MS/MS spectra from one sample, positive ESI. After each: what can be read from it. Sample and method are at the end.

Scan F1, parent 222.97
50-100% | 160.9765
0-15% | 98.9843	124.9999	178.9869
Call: Probably not a sample metabolite as such: calcium adduct ion, CaC8H6NO2Cl+. Confidence 0.63. Eluted at 21.3 min.

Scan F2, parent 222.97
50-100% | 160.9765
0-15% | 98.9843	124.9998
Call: Probably not a sample metabolite as such: calcium adduct ion, CaC8H6NO2Cl+. Confidence 0.63. Eluted at 20.6 min.

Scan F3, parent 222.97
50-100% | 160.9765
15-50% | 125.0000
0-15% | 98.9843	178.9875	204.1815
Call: Probably not a sample metabolite as such: calcium adduct ion, CaC8H6NO2Cl+. Confidence 0.63. Eluted at 21.9 min.

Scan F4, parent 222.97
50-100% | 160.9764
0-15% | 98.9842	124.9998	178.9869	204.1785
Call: Probably not a sample metabolite as such: calcium adduct ion, CaC8H6NO2Cl+. Confidence 0.63. Eluted at 22.2 min.

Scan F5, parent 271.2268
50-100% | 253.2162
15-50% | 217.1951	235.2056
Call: No confident formula. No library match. Eluted at 20.3 min.

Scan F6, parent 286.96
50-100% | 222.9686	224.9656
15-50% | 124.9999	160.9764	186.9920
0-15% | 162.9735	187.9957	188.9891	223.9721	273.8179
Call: Reads as inorganic or metal-containing ion. Confidence 0.80. Eluted at 20.6 min.

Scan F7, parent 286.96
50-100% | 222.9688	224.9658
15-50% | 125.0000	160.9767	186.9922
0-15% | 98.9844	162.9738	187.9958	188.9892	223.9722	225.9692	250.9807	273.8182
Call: Reads as inorganic or metal-containing ion. Confidence 0.80. Eluted at 20.5 min.

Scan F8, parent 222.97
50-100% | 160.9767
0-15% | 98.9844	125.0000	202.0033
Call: Probably not a sample metabolite as such: calcium adduct ion, CaC8H6NO2Cl+. Confidence 0.63. Eluted at 20.4 min.

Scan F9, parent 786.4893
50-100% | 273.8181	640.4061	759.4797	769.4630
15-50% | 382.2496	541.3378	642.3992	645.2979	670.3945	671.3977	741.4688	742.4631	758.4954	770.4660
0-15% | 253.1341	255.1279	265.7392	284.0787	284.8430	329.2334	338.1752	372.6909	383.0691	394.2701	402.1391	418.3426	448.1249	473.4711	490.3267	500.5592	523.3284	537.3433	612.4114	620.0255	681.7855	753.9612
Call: No confident formula. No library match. Eluted at 20.4 min.

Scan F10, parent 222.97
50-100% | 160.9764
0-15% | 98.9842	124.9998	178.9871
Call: Probably not a sample metabolite as such: calcium adduct ion, CaC8H6NO2Cl+. Confidence 0.63. Eluted at 22.1 min.

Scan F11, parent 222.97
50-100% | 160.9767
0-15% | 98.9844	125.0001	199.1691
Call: Probably not a sample metabolite as such: calcium adduct ion, CaC8H6NO2Cl+. Confidence 0.63. Eluted at 22.4 min.

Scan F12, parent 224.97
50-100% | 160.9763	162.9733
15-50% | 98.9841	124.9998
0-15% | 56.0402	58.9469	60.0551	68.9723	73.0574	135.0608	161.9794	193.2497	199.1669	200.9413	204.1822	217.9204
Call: Reads as inorganic or metal-containing ion. Confidence 0.80. Eluted at 20.7 min.

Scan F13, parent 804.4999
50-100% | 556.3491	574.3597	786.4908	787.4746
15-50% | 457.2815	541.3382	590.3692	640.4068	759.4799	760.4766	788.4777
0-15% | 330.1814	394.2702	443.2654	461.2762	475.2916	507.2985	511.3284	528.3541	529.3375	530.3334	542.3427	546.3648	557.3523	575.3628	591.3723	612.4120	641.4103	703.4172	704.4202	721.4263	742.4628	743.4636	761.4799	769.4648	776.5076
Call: No confident formula. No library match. Eluted at 19.2 min.

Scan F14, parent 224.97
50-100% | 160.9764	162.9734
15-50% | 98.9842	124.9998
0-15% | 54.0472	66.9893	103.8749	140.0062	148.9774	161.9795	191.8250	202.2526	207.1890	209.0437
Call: Reads as inorganic or metal-containing ion. Confidence 0.80. Eluted at 20.6 min.

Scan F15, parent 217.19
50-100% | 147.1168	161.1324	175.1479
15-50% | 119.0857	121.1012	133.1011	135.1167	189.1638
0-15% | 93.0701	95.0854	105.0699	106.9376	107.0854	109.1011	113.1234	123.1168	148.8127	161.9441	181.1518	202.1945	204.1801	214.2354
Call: No confident formula. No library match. Eluted at 21.8 min.

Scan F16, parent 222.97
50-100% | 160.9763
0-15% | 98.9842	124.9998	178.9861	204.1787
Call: Probably not a sample metabolite as such: calcium adduct ion, CaC8H6NO2Cl+. Confidence 0.63. Eluted at 22.3 min.

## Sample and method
Species named by the depositors: Bacteria
Instrument: LTQ Orbitrap
Run details: method: LTQ Orbitrap positive mode; material: fermentation extract (cells and resin, ethyl acetate); strain: isolate KP072; medium: ISP-2 broth with sea salt
Data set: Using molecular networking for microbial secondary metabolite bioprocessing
Keywords: Actinomycetes, Bacillus
